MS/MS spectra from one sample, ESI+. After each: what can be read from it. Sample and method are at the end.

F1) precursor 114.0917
strong (>30%): 114.0917 [C6H12NO+ (precursor)] 72.0812 [C4H10N+ loss of C2H2O] 71.0295
medium (5-30%): 98.0967 96.0809 [C6H10N+ loss of H2O] 86.0603 [C4H8NO+ loss of C2H4] 85.0762 74.0967 70.0655 [C4H8N+ loss of C2H4O] 58.0657 [C3H8N+ loss of C3H4O] 55.0548 [C4H7+ loss of C2H5NO]
weak (<5%): 80.0347 79.0545 72.9375 72.0282 69.0451 67.0295 62.0243
Assignment: C6H12NO+; most likely C6H11NO as [M+H]+. No structure assigned. Confidence 0.88. It comes off at 311 s.
Ranked candidates for C6H11NO [M+H]+: 3-iminohexan-2-one, CCCC(=N)C(C)=O: 0.08 | 2-Acetylpyrrolidine, CC(=O)C1CCCN1: 0.05 | 5-iminohexan-2-one, CC(=N)CCC(C)=O: 0.03 | something else: 0.84

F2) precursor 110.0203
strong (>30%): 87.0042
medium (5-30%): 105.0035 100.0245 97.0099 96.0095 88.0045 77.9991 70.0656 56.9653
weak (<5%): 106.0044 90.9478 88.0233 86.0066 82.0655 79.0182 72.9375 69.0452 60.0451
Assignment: Likely magnesium adduct ion: MgC2H4N3O+. Confidence 0.91. It comes off at 312 s.

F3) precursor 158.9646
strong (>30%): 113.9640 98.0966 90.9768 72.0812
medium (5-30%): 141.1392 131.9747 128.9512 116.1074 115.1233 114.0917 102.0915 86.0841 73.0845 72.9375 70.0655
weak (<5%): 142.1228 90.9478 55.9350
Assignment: Likely inorganic or metal-containing ion. A better scan would help confirm this. Confidence 0.78. It comes off at 313 s.

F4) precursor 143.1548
strong (>30%): 121.9665 114.1155 100.1123 [C6H14N+ loss of C2H5N] 84.9599 72.0811 [C4H10N+ loss of C4H9N]
medium (5-30%): 143.1546 [C8H19N2+ (precursor)] 103.9558 102.9704 101.1157 101.0712 98.0967 [C6H12N+ loss of C2H7N] 86.0966 [C5H12N+ loss of C3H7N] 85.0762 [C4H9N2+ loss of C4H10] 79.0181 62.9295
weak (<5%): 116.9724 88.0233 58.0658
Assignment: C8H19N2+; most likely C8H18N2 as [M+H]+. No structure assigned. Confidence 0.80. It comes off at 314 s.

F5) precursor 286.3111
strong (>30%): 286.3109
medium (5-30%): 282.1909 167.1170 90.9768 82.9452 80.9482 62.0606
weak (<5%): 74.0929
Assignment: Best ion formula, uncertain: C18H40NO+. A better scan would help confirm this. It comes off at 316 s.

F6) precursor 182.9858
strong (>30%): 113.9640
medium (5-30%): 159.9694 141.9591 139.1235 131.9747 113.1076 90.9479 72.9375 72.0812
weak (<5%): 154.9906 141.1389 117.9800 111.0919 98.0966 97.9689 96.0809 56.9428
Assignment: Likely inorganic or metal-containing ion. Confidence 0.80. It comes off at 318 s.

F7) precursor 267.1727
strong (>30%): 98.9844 [H4O4P+]
medium (5-30%): 183.0921 97.1014 [C7H13+] 90.9769 80.9482 69.0703 [C5H9+] 60.0449 57.0705 [C4H9+]
weak (<5%): 251.7637 226.2537 184.0954 169.0828 166.0656 83.0859 [C6H11+] 81.0704 56.9361
Assignment: Tentatively Tributyl phosphate, CCCCOP(=O)(OCCCC)OCCCC (C12H27O4P, [M+H]+). Confidence 0.61. It comes off at 318 s.
Ranked candidates for C12H27O4P [M+H]+: Tributyl phosphate, CCCCOP(=O)(OCCCC)OCCCC: 0.61 | Triisobutyl phosphate, CC(C)COP(=O)(OCC(C)C)OCC(C)C: 0.06 | something else: 0.33

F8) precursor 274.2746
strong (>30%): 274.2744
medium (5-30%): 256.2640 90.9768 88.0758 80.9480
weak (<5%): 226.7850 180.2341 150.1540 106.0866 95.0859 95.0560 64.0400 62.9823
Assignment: Composition C16H36NO2+; not identified further. It comes off at 319 s.

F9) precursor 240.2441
strong (>30%): 240.2439 [C14H30N3+ (precursor)] 126.1283 [C8H16N+] 100.1122 [C6H14N+]
medium (5-30%): 198.2223 [C13H28N+ loss of CH2N2] 169.1702 [C10H21N2+ loss of C4H9N] 167.1546 [C10H19N2+ loss of C4H11N] 159.9696 137.0603 111.1171 [C8H15+] 98.0966 [C6H12N+] 97.1014 [C7H13+] 90.9770 83.0857 [C6H11+] 73.0401 71.0861 [C5H11+] 69.0703 [C5H9+] 60.0450 55.0549 [C4H7+]
Assignment: C14H30N3+; most likely C14H29N3 as [M+H]+. No structure assigned. Confidence 0.84. It comes off at 321 s.

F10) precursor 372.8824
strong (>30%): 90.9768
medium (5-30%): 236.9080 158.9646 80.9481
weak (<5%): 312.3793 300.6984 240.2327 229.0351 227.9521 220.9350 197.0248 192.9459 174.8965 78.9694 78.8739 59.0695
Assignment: Likely inorganic or metal-containing ion. Confidence 0.80. It comes off at 321 s.

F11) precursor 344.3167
strong (>30%): 344.3166 [C20H42NO3+ (precursor)] 283.2632 [C18H35O2+ loss of C2H7NO] 90.9768 88.0759 [C4H10NO+]
medium (5-30%): 339.3765 328.0820 327.0787 309.3084 280.8994 273.1522 272.3239 106.0866 [C4H12NO2+] 80.9481 70.0655 [C4H8N+]
weak (<5%): 206.7675 167.9543 149.9224 76.9963
Assignment: Tentatively N,N-bis(2-hydroxyethyl)hexadecanamide, CCCCCCCCCCCCCCCC(=O)N(CCO)CCO or a related isomer (C20H41NO3, [M+H]+). Confidence 0.55. It comes off at 323 s.
Ranked candidates for C20H41NO3 [M+H]+: N,N-bis(2-hydroxyethyl)hexadecanamide, CCCCCCCCCCCCCCCC(=O)N(CCO)CCO: 0.55 | 2-(2-hydroxyethylamino)ethyl hexadecanoate, CCCCCCCCCCCCCCCC(=O)OCCNCCO (in silico): 0.05 | something else: 0.40

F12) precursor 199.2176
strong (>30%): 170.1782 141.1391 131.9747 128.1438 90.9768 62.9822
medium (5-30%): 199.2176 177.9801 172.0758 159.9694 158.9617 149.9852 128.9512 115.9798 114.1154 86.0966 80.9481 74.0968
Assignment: Small ions: 141.1391 C8H17N2+, 128.1438 C8H18N+, 86.0966 C5H12N+, 74.0968 C4H12N+. Candidate ion formulas, none certain: C12H27N2+ 0.26. It comes off at 324 s.

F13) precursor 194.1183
strong (>30%): 194.1182 [C11H16NO2+ (precursor)] 135.0445 [C8H7O2+ loss of C3H9N]
medium (5-30%): 149.9617 135.1172 [C10H15+ loss of CHNO2] 131.9516 130.0173 89.0599 60.0449 [C2H6NO+] 58.0657 [C3H8N+]
weak (<5%): 172.9779 149.0596 [C9H9O2+ loss of C2H7N] 133.0864 126.9725 121.1013 [C9H13+ loss of C2H3NO2] 113.9639 109.9589 85.9456 84.9379
Assignment: Best ion formula, uncertain: C11H16NO2+. Confidence 0.62. It comes off at 324 s.
Ranked candidates: (3-carboxyphenyl)methyl-trimethylazanium, C[N+](C)(C)Cc1cccc(C(=O)O)c1 as [M]+: 0.34 | (4-carboxyphenyl)methyl-trimethylazanium, C[N+](C)(C)Cc1ccc(C(=O)O)cc1 as [M]+: 0.12 | 1,3-Benzodioxolylbutanamine, CCC(N)Cc1ccc2c(c1)OCO2 as [M+H]+: 0.05 | something else: 0.49

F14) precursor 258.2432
strong (>30%): 258.2433 [C15H32NO2+ (precursor)] 230.2481 [C14H32NO+ loss of CO]
medium (5-30%): 241.2363 240.2332 [C15H30NO+ loss of H2O] 231.2516 212.2380 [C14H30N+ loss of CH2O2] 202.8738 156.9962 118.0867 [C5H12NO2+] 106.8879 85.1209 80.9483 79.8914 72.0449 [C3H6NO+] 71.0860 [C5H11+] 62.0606 [C2H8NO+] 57.0704 [C4H9+]
Assignment: C15H32NO2+; most likely C15H31NO2 as [M+H]+. No structure assigned. Confidence 0.90. It comes off at 326 s.
Ranked candidates for C15H31NO2 [M+H]+: CCCCCCCCCCCCN(C=O)CCO (in silico): 0.20 | something else: 0.80

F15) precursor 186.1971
strong (>30%): 119.9754 118.9678 115.1234 [C6H15N2+ loss of C4H9N] 114.0916 98.0966 [C6H12N+ loss of C4H12N2] 72.0812 [C4H10N+]
medium (5-30%): 186.1971 [C10H24N3+ (precursor)] 163.9651 143.1547 [C8H19N2+ loss of C2H5N] 142.1231 141.1391 [C8H17N2+ loss of C2H7N] 134.9626 117.9599 116.9521 116.1073 100.1123 [C6H14N+ loss of C4H10N2] 84.9599 70.0655 [C4H8N+]
Assignment: C10H24N3+; most likely C10H23N3 as [M+H]+. No structure assigned. Confidence 0.83. It comes off at 328 s.

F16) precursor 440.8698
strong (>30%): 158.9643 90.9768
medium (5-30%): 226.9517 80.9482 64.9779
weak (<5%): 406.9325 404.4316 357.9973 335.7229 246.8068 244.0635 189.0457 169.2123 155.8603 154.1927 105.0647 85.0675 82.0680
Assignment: Likely inorganic or metal-containing ion. Confidence 0.80. It comes off at 330 s.

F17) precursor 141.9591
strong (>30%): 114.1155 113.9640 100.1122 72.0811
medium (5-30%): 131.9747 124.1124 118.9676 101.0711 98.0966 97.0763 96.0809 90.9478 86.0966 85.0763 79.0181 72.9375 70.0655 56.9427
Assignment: Losses from the precursor: CO to 113.9640. It comes off at 332 s.

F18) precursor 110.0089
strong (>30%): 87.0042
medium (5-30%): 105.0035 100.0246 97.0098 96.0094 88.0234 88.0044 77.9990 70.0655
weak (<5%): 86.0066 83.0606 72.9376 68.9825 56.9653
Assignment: Likely magnesium adduct ion: MgC3H4NO2+. Confidence 0.94. It comes off at 334 s.

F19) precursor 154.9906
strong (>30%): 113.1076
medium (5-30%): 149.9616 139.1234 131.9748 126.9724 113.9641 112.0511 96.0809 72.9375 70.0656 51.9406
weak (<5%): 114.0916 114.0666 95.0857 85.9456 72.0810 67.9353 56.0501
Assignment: Likely inorganic or metal-containing ion. Confidence 0.80. It comes off at 334 s.

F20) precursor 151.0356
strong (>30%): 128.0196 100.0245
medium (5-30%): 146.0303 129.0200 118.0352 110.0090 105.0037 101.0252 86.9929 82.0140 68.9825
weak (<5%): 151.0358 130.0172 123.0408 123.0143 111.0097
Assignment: Likely magnesium adduct ion: MgC5H7N2O2+. Confidence 0.79. It comes off at 335 s.

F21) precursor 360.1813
strong (>30%): 163.0756 [C10H11O2+] 105.0338 [C7H5O+]
medium (5-30%): 164.0792
weak (<5%): 106.0370 91.8919 90.9769
Assignment: Tentatively Di(propylene glycol) dibenzoate, CC(COCC(C)OC(=O)c1ccccc1)OC(=O)c1ccccc1 (C20H22O5, [M+NH4]+). Confidence 0.55. It comes off at 336 s.
Ranked candidates for C20H22O5 [M+NH4]+: Di(propylene glycol) dibenzoate, CC(COCC(C)OC(=O)c1ccccc1)OC(=O)c1ccccc1: 0.55 | 2-(2-benzoyloxypropoxy)propyl benzoate, CC(COC(=O)c1ccccc1)OCC(C)OC(=O)c1ccccc1: 0.14 | 2-(1-benzoyloxypropan-2-yloxy)propyl benzoate, CC(COC(=O)c1ccccc1)OC(C)COC(=O)c1ccccc1: 0.06 | 3-(3-benzoyloxypropoxy)propyl benzoate, O=C(OCCCOCCCOC(=O)c1ccccc1)c1ccccc1: 0.04 | something else: 0.21

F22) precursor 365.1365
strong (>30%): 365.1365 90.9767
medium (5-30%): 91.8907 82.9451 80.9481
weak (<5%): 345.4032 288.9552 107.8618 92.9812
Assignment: Composition C20H22NaO5+; not identified further. Another ion of the same compound would help confirm this. It comes off at 337 s.

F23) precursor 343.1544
strong (>30%): 163.0756 [C10H11O2+] 105.0338 [C7H5O+]
medium (5-30%): 303.2411 164.0792 90.9766 80.9481
weak (<5%): 317.6976 303.9375 302.0505 234.9386 196.9881 110.0614 106.0371 89.0599 70.0214
Assignment: [M+H]+ of C20H22O5; probably Di(propylene glycol) dibenzoate, CC(COCC(C)OC(=O)c1ccccc1)OC(=O)c1ccccc1 or a near isomer. A better scan would help confirm this. Confidence 0.83. It comes off at 337 s.
Ranked candidates for C20H22O5 [M+H]+: Di(propylene glycol) dibenzoate, CC(COCC(C)OC(=O)c1ccccc1)OC(=O)c1ccccc1: 0.26 | 2-(2-benzoyloxypropoxy)propyl benzoate, CC(COC(=O)c1ccccc1)OCC(C)OC(=O)c1ccccc1: 0.17 | 3-(3-benzoyloxypropoxy)propyl benzoate, O=C(OCCCOCCCOC(=O)c1ccccc1)c1ccccc1: 0.06 | 2-(1-benzoyloxypropan-2-yloxy)propyl benzoate, CC(COC(=O)c1ccccc1)OC(C)COC(=O)c1ccccc1: 0.03 | something else: 0.48

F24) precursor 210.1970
strong (>30%): 167.1546 [C10H19N2+ loss of C2H5N] 139.1234 [C8H15N2+ loss of C4H9N]
medium (5-30%): 210.1972 [C12H24N3+ (precursor)] 168.1580 168.0770 151.0393 146.0303 141.1391 [C8H17N2+ loss of C4H7N] 140.1265 126.1281 [C8H16N+ loss of C4H8N2] 125.1076 [C7H13N2+ loss of C5H11N] 111.0920 [C6H11N2+ loss of C6H13N] 100.1123 [C6H14N+] 98.0967 [C6H12N+] 90.9768 80.9481 72.0812 [C4H10N+] 70.0656 [C4H8N+]
Assignment: Best ion formula, uncertain: C12H24N3+. Confidence 0.58. It comes off at 341 s.

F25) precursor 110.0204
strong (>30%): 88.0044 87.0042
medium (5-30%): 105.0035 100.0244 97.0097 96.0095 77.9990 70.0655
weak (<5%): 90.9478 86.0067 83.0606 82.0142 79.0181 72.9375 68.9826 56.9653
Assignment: Likely magnesium adduct ion: MgC2H4N3O+. Confidence 0.91. It comes off at 342 s.

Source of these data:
MS platform: Q Exactive
Sample metadata: run type: pooled QC
Data set: U19 T1000 Serum Untargeted Metabolomics
